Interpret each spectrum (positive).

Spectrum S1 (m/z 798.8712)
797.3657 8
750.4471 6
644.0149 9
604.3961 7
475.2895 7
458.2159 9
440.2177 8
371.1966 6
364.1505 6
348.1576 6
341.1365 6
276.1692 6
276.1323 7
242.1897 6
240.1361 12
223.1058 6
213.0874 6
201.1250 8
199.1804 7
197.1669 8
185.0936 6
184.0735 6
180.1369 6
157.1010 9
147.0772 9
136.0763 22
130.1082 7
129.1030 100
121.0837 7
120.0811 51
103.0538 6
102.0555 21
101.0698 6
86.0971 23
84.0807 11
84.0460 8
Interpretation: Small ions: 147.0772 C5H11N2O3+, 136.0763 C8H10NO+, 129.1030 C6H13N2O+, 120.0811 C8H10N+, 102.0555 C4H8NO2+, 86.0971 C5H12N+, 84.0807 C5H10N+. No confident formula. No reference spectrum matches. Retention 291 s.

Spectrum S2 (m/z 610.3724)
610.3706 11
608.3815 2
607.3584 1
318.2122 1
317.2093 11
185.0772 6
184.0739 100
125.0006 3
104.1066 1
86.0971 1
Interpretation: A weak lead: PC 21:1;O2, C29H56NO10P, [M+H]+. Estimated probability 0.87. Retention 396 s.

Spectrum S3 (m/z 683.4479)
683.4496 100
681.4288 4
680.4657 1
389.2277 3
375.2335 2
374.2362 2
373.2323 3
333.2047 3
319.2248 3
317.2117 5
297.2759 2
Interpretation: Ion formula probably C39H64NaO8+. This scan alone may not settle the call. Retention 520 s.

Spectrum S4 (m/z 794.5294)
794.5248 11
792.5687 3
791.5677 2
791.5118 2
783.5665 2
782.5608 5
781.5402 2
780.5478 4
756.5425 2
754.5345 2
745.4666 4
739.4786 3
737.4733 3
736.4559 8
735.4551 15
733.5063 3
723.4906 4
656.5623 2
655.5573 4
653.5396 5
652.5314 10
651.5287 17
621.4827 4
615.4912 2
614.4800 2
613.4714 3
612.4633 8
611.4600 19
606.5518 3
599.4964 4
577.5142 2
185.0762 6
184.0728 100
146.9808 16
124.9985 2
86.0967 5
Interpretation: Ion formula probably C44H77NO9P+. Estimated probability 0.61. Retention 555 s.
Assigned peaks: 86.0967 C5H12N+ | 146.9808 C3HNO6+• | 611.4600 C39H64O3P+ | 736.4559 C40H67NO9P+ (C4H10 lost)

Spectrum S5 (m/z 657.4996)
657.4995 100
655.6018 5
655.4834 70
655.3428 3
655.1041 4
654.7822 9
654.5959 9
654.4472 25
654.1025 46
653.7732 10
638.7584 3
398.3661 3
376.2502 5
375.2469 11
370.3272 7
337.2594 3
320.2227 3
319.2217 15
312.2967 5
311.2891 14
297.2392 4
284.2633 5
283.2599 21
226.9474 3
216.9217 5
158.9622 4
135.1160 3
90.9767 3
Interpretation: Ion formula probably C39H68NaO6+. What was isolated is the M+2 isotope of that ion. Retention 616 s.

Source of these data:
Sample origin: Mus musculus
Acquired on: impact
Preparation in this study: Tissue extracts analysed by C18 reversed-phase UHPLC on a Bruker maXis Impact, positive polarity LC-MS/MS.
This injection: treatment: Trichomonas colonization; material: uterus; method: C18 RP-UHPLC positive maXis Impact
